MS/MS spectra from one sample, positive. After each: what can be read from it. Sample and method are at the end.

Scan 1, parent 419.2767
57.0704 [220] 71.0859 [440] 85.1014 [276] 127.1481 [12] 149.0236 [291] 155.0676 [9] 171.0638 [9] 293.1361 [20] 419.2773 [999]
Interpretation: C23H40NaO5+; most likely C23H40O5 as [M+Na]+. No structure assigned. Another ion of the same compound would help confirm this. (p = 0.77). Elutes at 11.4 min.
Peak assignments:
- m/z 57.0704 C4H9+
- m/z 71.0859 C5H11+
- m/z 85.1014 C6H13+
- m/z 149.0236 C8H5O3+
- m/z 293.1361 C14H22NaO5+
- m/z 419.2773 C23H40NaO5+ (precursor)

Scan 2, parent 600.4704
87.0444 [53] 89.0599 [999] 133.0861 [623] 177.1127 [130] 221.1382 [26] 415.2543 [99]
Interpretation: Likely Polidocanol, CCCCCCCCCCCCOCCOCCOCCOCCOCCOCCOCCOCCOCCO or a close isomer (C30H62O10, [M+NH4]+). (p = 0.71). Elutes at 11.4 min.
Peak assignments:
- m/z 87.0444 C4H7O2+
- m/z 89.0599 C4H9O2+
- m/z 133.0861 C6H13O3+
- m/z 177.1127 C8H17O4+
- m/z 415.2543 C18H39O10+
Candidates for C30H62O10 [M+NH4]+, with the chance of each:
- Polidocanol, CCCCCCCCCCCCOCCOCCOCCOCCOCCOCCOCCOCCOCCO, p=0.71
- none of these, p=0.29

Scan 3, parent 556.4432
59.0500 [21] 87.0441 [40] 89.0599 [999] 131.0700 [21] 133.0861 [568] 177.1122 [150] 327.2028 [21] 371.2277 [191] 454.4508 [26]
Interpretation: Likely Octaethylene glycol monododecyl ether, CCCCCCCCCCCCOCCOCCOCCOCCOCCOCCOCCOCCO or a close isomer (C28H58O9, [M+NH4]+). (p = 0.75). Elutes at 11.4 min.
Peak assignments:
- m/z 89.0599 C4H9O2+
- m/z 133.0861 C6H13O3+
- m/z 177.1122 C8H17O4+
- m/z 371.2277 C16H35O9+
Candidates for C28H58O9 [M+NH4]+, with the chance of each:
- Octaethylene glycol monododecyl ether, CCCCCCCCCCCCOCCOCCOCCOCCOCCOCCOCCOCCO, p=0.75
- none of these, p=0.25

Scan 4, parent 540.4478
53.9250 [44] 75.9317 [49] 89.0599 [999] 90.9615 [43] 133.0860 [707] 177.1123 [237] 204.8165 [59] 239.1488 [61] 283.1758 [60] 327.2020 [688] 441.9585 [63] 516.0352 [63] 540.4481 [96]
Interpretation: [M+NH4]+ of C28H58O8; a weak lead is CCCCCCCCCCCCCCOCCOCCOCCOCCOCCOCCOCCO or something close to it. Likely class: Organooxygen compounds. (p = 0.60). Elutes at 11.4 min.
Peak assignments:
- m/z 239.1488 C10H23O6+
- m/z 283.1758 C12H27O7+
- m/z 327.2020 C14H31O8+
- m/z 540.4481 C28H62NO8+ (precursor)
Candidates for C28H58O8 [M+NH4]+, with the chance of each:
- CCCCCCCCCCCCCCOCCOCCOCCOCCOCCOCCOCCO, p=0.60
- none of these, p=0.40

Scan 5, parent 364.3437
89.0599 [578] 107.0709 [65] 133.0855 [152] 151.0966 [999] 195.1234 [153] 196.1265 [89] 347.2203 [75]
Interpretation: C20H46NO4+; most likely C20H42O4 as [M+NH4]+. No structure assigned. (p = 0.78). Elutes at 11.5 min.
Peak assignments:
- m/z 107.0709 C4H11O3+
- m/z 151.0966 C6H15O4+
Candidates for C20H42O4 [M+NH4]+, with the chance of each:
- 2-[2-(2-tetradecoxyethoxy)ethoxy]ethanol, CCCCCCCCCCCCCCOCCOCCOCCO, p=0.51
- 2-[2-(2-tetradecan-2-yloxyethoxy)ethoxy]ethanol, CCCCCCCCCCCCC(C)OCCOCCOCCO, p=0.05
- none of these, p=0.44

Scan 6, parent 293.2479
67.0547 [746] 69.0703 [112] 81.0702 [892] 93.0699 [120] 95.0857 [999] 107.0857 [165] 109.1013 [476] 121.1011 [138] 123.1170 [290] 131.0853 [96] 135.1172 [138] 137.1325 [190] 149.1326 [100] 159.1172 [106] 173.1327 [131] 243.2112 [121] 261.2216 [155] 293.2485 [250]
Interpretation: Tentatively the lipid FA 18:3 methyl ester (C19H32O2, [M+H]+). (p = 0.58). Elutes at 11.6 min.
Peak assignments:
- m/z 67.0547 C5H7+
- m/z 69.0703 C5H9+
- m/z 81.0702 C6H9+
- m/z 93.0699 C7H9+
- m/z 95.0857 C7H11+
- m/z 107.0857 C8H11+
- m/z 109.1013 C8H13+
- m/z 121.1011 C9H13+
- m/z 123.1170 C9H15+
- m/z 131.0853 C10H11+
- m/z 135.1172 C10H15+
- m/z 137.1325 C10H17+
- m/z 149.1326 C11H17+
- m/z 159.1172 C12H15+
- m/z 243.2112 C18H27+ (CH6O2 lost)
- m/z 261.2216 C18H29O+ (CH4O lost)
- m/z 293.2485 C19H33O2+ (precursor)

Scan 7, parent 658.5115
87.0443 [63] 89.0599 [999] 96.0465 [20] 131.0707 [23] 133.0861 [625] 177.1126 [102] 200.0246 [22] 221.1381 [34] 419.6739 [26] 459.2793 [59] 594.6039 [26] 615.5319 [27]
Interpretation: C33H72NO11+; most likely C33H68O11 as [M+NH4]+. No structure assigned. Likely class: Organooxygen compounds. (p = 0.78). Elutes at 11.6 min.
Peak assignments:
- m/z 87.0443 C4H7O2+
- m/z 89.0599 C4H9O2+
- m/z 133.0861 C6H13O3+
- m/z 177.1126 C8H17O4+
- m/z 459.2793 C20H43O11+
Candidates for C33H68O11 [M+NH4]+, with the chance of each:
- C13-Alcohol-10-ethoxylate, CCCCCCCCCCCCCOCCOCCOCCOCCOCCOCCOCCOCCOCCOCCO, p=0.23
- CCCCCCCCCCCC(C)OCCOCCOCCOCCOCCOCCOCCOCCOCCOCCO, p=0.20
- CC(C)CCCCCCCCCCOCCOCCOCCOCCOCCOCCOCCOCCOCCOCCO, p=0.05
- none of these, p=0.52

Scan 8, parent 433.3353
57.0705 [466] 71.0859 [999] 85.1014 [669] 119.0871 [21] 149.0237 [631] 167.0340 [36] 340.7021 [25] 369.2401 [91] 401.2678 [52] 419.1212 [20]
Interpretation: Low-mass fragments fit 85.1014 C6H13+, 71.0859 C5H11+. Formula candidates: C24H49O4S+ (score 0.46, explains 58%). Elutes at 11.6 min.

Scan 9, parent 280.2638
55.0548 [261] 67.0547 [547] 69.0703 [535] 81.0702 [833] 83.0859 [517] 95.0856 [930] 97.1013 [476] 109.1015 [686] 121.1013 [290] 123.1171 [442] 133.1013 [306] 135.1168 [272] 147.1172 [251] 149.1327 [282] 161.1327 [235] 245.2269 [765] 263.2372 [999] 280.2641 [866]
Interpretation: Tentatively the lipid FA 18:2 amide (C18H33NO, [M+H]+). (p = 0.66). Elutes at 11.6 min.
Peak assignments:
- m/z 55.0548 C4H7+
- m/z 67.0547 C5H7+
- m/z 69.0703 C5H9+
- m/z 81.0702 C6H9+
- m/z 83.0859 C6H11+
- m/z 95.0856 C7H11+
- m/z 97.1013 C7H13+
- m/z 109.1015 C8H13+
- m/z 121.1013 C9H13+
- m/z 123.1171 C9H15+
- m/z 133.1013 C10H13+
- m/z 135.1168 C10H15+
- m/z 147.1172 C11H15+
- m/z 149.1327 C11H17+
- m/z 245.2269 C18H29+ (H2O + NH3 lost)
- m/z 263.2372 C18H31O+ (NH3 lost)
- m/z 280.2641 C18H34NO+ (precursor)

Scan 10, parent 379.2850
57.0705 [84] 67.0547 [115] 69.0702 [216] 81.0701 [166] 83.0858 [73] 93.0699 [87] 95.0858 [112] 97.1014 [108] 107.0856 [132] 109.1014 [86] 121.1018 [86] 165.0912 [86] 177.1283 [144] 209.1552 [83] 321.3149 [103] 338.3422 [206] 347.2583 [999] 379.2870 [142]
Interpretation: Best ion formula, uncertain: C23H39O4+. A better scan would help confirm this. (p = 0.81). Elutes at 11.6 min.
Peak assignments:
- m/z 57.0705 C4H9+
- m/z 67.0547 C5H7+
- m/z 69.0702 C5H9+
- m/z 81.0701 C6H9+
- m/z 83.0858 C6H11+
- m/z 93.0699 C7H9+
- m/z 95.0858 C7H11+
- m/z 97.1014 C7H13+
- m/z 107.0856 C8H11+
- m/z 109.1014 C8H13+
- m/z 121.1018 C9H13+
- m/z 165.0912 C10H13O2+
- m/z 177.1283 C12H17O+
- m/z 347.2583 C22H35O3+ (CH4O lost)
- m/z 379.2870 C23H39O4+ (precursor)

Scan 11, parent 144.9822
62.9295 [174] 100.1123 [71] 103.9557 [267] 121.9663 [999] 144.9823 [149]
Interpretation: Reads as inorganic or metal-containing ion. (p = 0.80). Elutes at 11.7 min.

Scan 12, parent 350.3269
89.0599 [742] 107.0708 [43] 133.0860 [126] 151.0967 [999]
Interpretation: [M+NH4]+ of C19H40O4; a weak lead is 2-[2-(2-tridecoxyethoxy)ethoxy]ethanol, CCCCCCCCCCCCCOCCOCCOCCO or something close to it. Likely class: Organooxygen compounds. (p = 0.50). Elutes at 11.7 min.
Peak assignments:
- m/z 107.0708 C4H11O3+
- m/z 151.0967 C6H15O4+
Candidates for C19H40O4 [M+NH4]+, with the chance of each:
- 2-[2-(2-tridecoxyethoxy)ethoxy]ethanol, CCCCCCCCCCCCCOCCOCCOCCO, p=0.50
- 2-[2-(2-tridecan-2-yloxyethoxy)ethoxy]ethanol, CCCCCCCCCCCC(C)OCCOCCOCCO, p=0.09
- none of these, p=0.41

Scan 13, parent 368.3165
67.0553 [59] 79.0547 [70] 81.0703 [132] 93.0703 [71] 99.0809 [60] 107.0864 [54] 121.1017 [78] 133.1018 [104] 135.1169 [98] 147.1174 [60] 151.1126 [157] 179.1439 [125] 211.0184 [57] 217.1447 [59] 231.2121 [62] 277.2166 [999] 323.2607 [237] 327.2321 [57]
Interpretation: Best ion formula, uncertain: C22H42NO3+. Another ion of the same compound would help confirm this. Some main peaks are unassigned, so the spectrum may be mixed. Elutes at 11.8 min.

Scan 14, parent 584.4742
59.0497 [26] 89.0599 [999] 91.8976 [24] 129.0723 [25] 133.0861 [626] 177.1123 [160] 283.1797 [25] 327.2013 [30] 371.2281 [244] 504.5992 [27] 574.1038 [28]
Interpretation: [M+NH4]+ of C30H62O9; a weak lead is CCCCCCCCCCCCCCOCCOCCOCCOCCOCCOCCOCCOCCO or something close to it. (p = 0.60). Elutes at 11.8 min.
Peak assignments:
- m/z 89.0599 C4H9O2+
- m/z 133.0861 C6H13O3+
- m/z 177.1123 C8H17O4+
- m/z 371.2281 C16H35O9+
Candidates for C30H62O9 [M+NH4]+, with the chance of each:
- CCCCCCCCCCCCCCOCCOCCOCCOCCOCCOCCOCCOCCO, p=0.60
- none of these, p=0.40

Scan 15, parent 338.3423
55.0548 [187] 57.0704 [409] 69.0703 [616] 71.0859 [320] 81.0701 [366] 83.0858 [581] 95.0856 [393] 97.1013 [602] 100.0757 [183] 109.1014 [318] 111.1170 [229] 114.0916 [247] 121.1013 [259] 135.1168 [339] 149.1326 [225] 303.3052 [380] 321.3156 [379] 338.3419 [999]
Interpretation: C22H44NO+; most likely C22H43NO as [M+H]+. No structure assigned. (p = 0.95). Elutes at 11.9 min.
Peak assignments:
- m/z 55.0548 C4H7+
- m/z 57.0704 C4H9+
- m/z 69.0703 C5H9+
- m/z 71.0859 C5H11+
- m/z 81.0701 C6H9+
- m/z 83.0858 C6H11+
- m/z 95.0856 C7H11+
- m/z 97.1013 C7H13+
- m/z 100.0757 C5H10NO+
- m/z 109.1014 C8H13+
- m/z 111.1170 C8H15+
- m/z 114.0916 C6H12NO+
- m/z 121.1013 C9H13+
- m/z 135.1168 C10H15+
- m/z 149.1326 C11H17+
- m/z 303.3052 C22H39+ (H2O + NH3 lost)
- m/z 321.3156 C22H41O+ (NH3 lost)
- m/z 338.3419 C22H44NO+ (precursor)

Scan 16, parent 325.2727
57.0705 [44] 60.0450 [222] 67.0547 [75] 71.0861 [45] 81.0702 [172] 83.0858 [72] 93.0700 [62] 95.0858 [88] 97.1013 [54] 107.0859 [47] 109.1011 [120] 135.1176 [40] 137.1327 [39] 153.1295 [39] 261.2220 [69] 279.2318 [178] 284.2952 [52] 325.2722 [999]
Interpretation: Mass differences fit C2H6O to 279.2318. Low-mass fragments fit 137.1327 C10H17+, 109.1011 C8H13+, 107.0859 C8H11+, 97.1013 C7H13+, 95.0858 C7H11+, 93.0700 C7H9+, 83.0858 C6H11+, 81.0702 C6H9+, 71.0861 C5H11+, 67.0547 C5H7+. Elutes at 11.9 min.

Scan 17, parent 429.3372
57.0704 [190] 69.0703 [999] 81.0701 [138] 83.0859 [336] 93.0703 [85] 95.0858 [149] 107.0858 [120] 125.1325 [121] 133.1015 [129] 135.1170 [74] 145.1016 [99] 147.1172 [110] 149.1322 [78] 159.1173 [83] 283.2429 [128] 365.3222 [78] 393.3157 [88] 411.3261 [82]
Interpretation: The ion is C28H45O3+. A better scan would help confirm this. (p = 0.96). Elutes at 12.0 min.
Peak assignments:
- m/z 57.0704 C4H9+
- m/z 69.0703 C5H9+
- m/z 81.0701 C6H9+
- m/z 83.0859 C6H11+
- m/z 93.0703 C7H9+
- m/z 95.0858 C7H11+
- m/z 107.0858 C8H11+
- m/z 125.1325 C9H17+
- m/z 133.1015 C10H13+
- m/z 135.1170 C10H15+
- m/z 145.1016 C11H13+
- m/z 147.1172 C11H15+
- m/z 149.1322 C11H17+
- m/z 159.1173 C12H15+
- m/z 283.2429 C21H31+
- m/z 393.3157 C28H41O+ (2 H2O lost)
- m/z 411.3261 C28H43O2+ (H2O lost)

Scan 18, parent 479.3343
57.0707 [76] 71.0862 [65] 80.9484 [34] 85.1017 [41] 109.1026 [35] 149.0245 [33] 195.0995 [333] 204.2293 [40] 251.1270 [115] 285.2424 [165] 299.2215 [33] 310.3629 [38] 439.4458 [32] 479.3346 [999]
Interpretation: C26H48NaO6+; most likely C26H48O6 as [M+Na]+. No structure assigned. Likely class: Glycerolipids. (p = 0.92). Elutes at 12.1 min.
Peak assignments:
- m/z 57.0707 C4H9+
- m/z 71.0862 C5H11+
- m/z 85.1017 C6H13+
- m/z 149.0245 C8H5O3+
- m/z 195.0995 C9H16NaO3+
- m/z 285.2424 C17H33O3+
- m/z 299.2215 C17H31O4+
- m/z 479.3346 C26H48NaO6+ (precursor)

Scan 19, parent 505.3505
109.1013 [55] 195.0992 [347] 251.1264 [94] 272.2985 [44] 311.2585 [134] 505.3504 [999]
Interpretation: Low-mass fragments fit 109.1013 C8H13+. Formula candidates: C28H50NaO6+ (score 0.21, explains 88%). Elutes at 12.1 min.

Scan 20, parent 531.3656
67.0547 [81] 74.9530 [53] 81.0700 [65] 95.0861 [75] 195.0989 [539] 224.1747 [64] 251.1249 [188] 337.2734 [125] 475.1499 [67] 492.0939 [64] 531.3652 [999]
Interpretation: Best ion formula, uncertain: C30H52NaO6+. Elutes at 12.1 min.
Peak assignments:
- m/z 67.0547 C5H7+
- m/z 81.0700 C6H9+
- m/z 95.0861 C7H11+
- m/z 195.0989 C9H16NaO3+
- m/z 251.1249 C12H20NaO4+
- m/z 337.2734 C21H37O3+
- m/z 531.3652 C30H52NaO6+ (precursor)

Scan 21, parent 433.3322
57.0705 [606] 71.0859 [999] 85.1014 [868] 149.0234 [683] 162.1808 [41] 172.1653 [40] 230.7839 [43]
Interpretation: C27H45O4+; most likely C27H44O4 as [M+H]+. No structure assigned. (p = 0.92). Elutes at 12.2 min.
Peak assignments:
- m/z 57.0705 C4H9+
- m/z 71.0859 C5H11+
- m/z 85.1014 C6H13+
- m/z 149.0234 C8H5O3+
Candidates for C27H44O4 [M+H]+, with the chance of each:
- CC(C)CCCCCCCOC(=O)c1ccccc1C(=O)OCCCCCCC(C)C, p=0.14
- 2-O-decyl 1-O-nonyl benzene-1,2-dicarboxylate, CCCCCCCCCCOC(=O)c1ccccc1C(=O)OCCCCCCCCC, p=0.09
- none of these, p=0.77

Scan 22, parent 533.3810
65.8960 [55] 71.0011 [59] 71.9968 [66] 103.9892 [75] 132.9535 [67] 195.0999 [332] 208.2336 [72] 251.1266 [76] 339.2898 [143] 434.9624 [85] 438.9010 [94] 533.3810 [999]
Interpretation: C30H54NaO6+; most likely C30H54O6 as [M+Na]+. No structure assigned. A better scan would help confirm this. (p = 0.78). Elutes at 12.4 min.
Peak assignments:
- m/z 195.0999 C9H16NaO3+
- m/z 251.1266 C12H20NaO4+
- m/z 339.2898 C21H39O3+
- m/z 533.3810 C30H54NaO6+ (precursor)

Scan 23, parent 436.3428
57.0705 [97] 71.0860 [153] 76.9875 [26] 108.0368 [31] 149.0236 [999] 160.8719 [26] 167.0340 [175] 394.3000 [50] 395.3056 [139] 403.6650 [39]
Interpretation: C26H46NO4+; most likely C26H42O4 as [M+NH4]+. No structure assigned. (p = 0.91). Elutes at 12.5 min.
Peak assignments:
- m/z 57.0705 C4H9+
- m/z 71.0860 C5H11+
- m/z 149.0236 C8H5O3+
- m/z 167.0340 C8H7O4+
Candidates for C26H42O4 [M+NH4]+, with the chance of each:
- Dinonyl phthalate, CCCCCCCCCOC(=O)c1ccccc1C(=O)OCCCCCCCCC, p=0.11
- Octyl decyl phthalate, CCCCCCCCCCOC(=O)c1ccccc1C(=O)OCCCCCCCC, p=0.05
- 1-O-heptyl 2-O-undecyl benzene-1,2-dicarboxylate, CCCCCCCCCCCOC(=O)c1ccccc1C(=O)OCCCCCCC, p=0.04
- bis(2-ethylheptyl) benzene-1,2-dicarboxylate, CCCCCC(CC)COC(=O)c1ccccc1C(=O)OCC(CC)CCCCC, p=0.03
- none of these, p=0.77

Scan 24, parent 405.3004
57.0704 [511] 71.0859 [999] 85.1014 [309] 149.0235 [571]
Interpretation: C25H41O4+; most likely C25H40O4 as [M+H]+. No structure assigned. Likely class: Benzene and substituted derivatives. (p = 0.97). Elutes at 12.6 min.
Peak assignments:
- m/z 57.0704 C4H9+
- m/z 71.0859 C5H11+
- m/z 85.1014 C6H13+
- m/z 149.0235 C8H5O3+
Candidates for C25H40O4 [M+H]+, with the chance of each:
- 1-O-heptyl 2-O-(8-methylnonyl) benzene-1,2-dicarboxylate, CCCCCCCOC(=O)c1ccccc1C(=O)OCCCCCCCC(C)C, p=0.20
- CC(C)CCCCCCCOC(=O)c1ccccc1C(=O)OCCCCC(C)C (in silico), p=0.10
- CC(C)CCCCCCOC(=O)c1ccccc1C(=O)OCCCCCC(C)C, p=0.05
- CCCCCCCCCCOC(=O)c1ccccc1C(=O)OC(C(C)C)C(C)C, p=0.04
- none of these, p=0.61

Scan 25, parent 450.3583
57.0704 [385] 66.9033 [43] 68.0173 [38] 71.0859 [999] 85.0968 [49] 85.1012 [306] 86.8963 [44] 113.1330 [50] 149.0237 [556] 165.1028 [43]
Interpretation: C27H48NO4+; most likely C27H44O4 as [M+NH4]+. No structure assigned. (p = 0.96). Elutes at 12.6 min.
Peak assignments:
- m/z 57.0704 C4H9+
- m/z 71.0859 C5H11+
- m/z 85.1012 C6H13+
- m/z 113.1330 C8H17+
- m/z 149.0237 C8H5O3+
Candidates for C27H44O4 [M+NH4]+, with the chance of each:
- CC(C)CCCCCCCOC(=O)c1ccccc1C(=O)OCCCCCCC(C)C, p=0.11
- none of these, p=0.89

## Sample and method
Mass spectrometer: Q Exactive
Sample metadata: method: reverse phase C18, positive ESI, Q Exactive; extract: methanol-water 1:1; material: Burger
Data set: Burger ingredients common human diet
Tags: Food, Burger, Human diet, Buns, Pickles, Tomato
